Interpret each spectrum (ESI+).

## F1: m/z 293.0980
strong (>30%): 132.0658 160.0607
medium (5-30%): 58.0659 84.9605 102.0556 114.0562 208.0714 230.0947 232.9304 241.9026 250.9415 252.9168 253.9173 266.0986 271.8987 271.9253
[M+H]+ of C10H16N2O8, probably EDTA, O=C(O)CN(CCN(CC(=O)O)CC(=O)O)CC(=O)O. Class: Carboxylic acids and derivatives. A better scan would help confirm this. Estimated probability 0.88. RT = 77 s.
Structure candidates for C10H16N2O8 [M+H]+, most likely first: EDTA, O=C(O)CN(CCN(CC(=O)O)CC(=O)O)CC(=O)O, p=0.88; something else, p=0.12
Assigned peaks: 58.0659 = C3H8N+; 102.0556 = C4H8NO2+; 132.0658 = C5H10NO3+; 160.0607 = C6H10NO4+ (piece *CCN(CC(=O)O)CC(=O)O)

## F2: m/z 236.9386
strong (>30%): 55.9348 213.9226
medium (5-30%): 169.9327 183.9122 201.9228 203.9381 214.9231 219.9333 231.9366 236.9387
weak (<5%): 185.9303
Likely inorganic or metal-containing ion. Estimated probability 0.80. RT = 90 s

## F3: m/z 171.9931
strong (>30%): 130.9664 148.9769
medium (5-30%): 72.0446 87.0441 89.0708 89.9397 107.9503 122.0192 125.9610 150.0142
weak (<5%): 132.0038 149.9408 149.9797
Likely inorganic or metal-containing ion. Estimated probability 0.80. RT = 92 s

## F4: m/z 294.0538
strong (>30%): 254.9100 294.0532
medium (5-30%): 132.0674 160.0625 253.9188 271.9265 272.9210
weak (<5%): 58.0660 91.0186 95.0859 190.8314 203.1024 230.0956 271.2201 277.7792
Likely inorganic or metal-containing ion. A better scan would help confirm this. Estimated probability 0.78. RT = 78 s

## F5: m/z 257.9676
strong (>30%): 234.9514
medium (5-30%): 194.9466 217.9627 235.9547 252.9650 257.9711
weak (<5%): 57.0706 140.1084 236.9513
Likely inorganic or metal-containing ion. Estimated probability 0.80. RT = 75 s

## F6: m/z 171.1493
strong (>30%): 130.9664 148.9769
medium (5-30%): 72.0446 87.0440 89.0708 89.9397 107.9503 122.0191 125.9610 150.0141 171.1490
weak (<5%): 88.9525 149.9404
Best ion formula, uncertain: C9H19N2O+. Much of the strong signal is not assigned to this ion. RT = 90 s

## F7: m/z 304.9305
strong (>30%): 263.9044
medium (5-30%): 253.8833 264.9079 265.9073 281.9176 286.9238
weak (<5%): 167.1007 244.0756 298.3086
Likely inorganic or metal-containing ion. Estimated probability 0.80. RT = 87 s

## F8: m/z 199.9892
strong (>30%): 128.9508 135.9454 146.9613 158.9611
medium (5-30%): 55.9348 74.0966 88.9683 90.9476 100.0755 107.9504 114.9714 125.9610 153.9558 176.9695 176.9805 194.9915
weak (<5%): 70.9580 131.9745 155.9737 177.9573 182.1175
Likely inorganic or metal-containing ion. Estimated probability 0.80. RT = 87 s

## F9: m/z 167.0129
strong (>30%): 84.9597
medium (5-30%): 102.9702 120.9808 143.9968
Likely inorganic or metal-containing ion. Estimated probability 0.80. RT = 89 s

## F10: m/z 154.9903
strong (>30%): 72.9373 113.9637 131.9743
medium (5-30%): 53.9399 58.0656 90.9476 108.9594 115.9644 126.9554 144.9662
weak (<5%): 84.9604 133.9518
Likely inorganic or metal-containing ion. Estimated probability 0.80. RT = 89 s

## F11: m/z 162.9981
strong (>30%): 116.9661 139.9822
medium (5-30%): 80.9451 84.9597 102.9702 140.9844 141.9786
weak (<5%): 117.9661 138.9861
Likely inorganic or metal-containing ion. Estimated probability 0.80. RT = 91 s

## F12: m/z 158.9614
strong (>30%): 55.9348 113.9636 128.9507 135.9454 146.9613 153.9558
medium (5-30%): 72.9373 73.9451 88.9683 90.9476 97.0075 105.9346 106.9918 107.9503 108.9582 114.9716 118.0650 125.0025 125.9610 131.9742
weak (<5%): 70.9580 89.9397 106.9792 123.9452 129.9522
Likely inorganic or metal-containing ion. Estimated probability 0.80. RT = 90 s

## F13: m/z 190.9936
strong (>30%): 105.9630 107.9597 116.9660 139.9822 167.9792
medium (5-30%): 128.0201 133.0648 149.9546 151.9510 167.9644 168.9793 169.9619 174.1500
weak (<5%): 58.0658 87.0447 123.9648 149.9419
Likely inorganic or metal-containing ion. Estimated probability 0.80. RT = 93 s

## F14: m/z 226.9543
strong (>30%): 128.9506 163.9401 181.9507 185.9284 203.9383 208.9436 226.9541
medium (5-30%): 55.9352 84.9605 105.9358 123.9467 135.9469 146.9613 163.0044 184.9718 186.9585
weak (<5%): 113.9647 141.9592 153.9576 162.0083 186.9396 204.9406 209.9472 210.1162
Likely inorganic or metal-containing ion. Estimated probability 0.80. RT = 87 s

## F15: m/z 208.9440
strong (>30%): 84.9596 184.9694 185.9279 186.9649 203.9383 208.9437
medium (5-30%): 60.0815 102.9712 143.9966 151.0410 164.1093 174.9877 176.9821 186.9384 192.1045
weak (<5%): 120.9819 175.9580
Likely inorganic or metal-containing ion. Estimated probability 0.80. RT = 83 s

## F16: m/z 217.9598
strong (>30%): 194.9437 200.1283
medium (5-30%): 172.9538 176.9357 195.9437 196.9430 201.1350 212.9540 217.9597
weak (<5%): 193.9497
Likely inorganic or metal-containing ion. Estimated probability 0.80. RT = 77 s

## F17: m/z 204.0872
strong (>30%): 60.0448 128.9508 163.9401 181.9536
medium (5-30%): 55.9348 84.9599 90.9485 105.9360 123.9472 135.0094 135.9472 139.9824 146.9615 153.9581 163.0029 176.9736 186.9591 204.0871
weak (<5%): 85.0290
Best ion formula, uncertain: C8H14NO5+. The call may need more than this one scan. Much of the strong signal is not assigned to this ion. RT = 74 s

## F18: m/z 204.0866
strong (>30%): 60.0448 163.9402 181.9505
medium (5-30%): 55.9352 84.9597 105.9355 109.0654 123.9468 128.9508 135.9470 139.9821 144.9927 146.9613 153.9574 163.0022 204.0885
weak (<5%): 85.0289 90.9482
Best ion formula, uncertain: C8H14NO5+. The call may need more than this one scan. Much of the strong signal is not assigned to this ion. RT = 95 s

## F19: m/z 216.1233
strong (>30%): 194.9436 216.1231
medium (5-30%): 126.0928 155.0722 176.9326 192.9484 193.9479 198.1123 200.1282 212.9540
Best ion formula, uncertain: C10H18NO4+. A better scan would help confirm this. Much of the strong signal is not assigned to this ion. RT = 81 s

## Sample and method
Mass spectrometer: Q Exactive
Run type: blank
Method: C18 RP-UHPLC, positive mode, Q Exactive
Title: ONR HumanStudy
Keywords: Sleep
Repository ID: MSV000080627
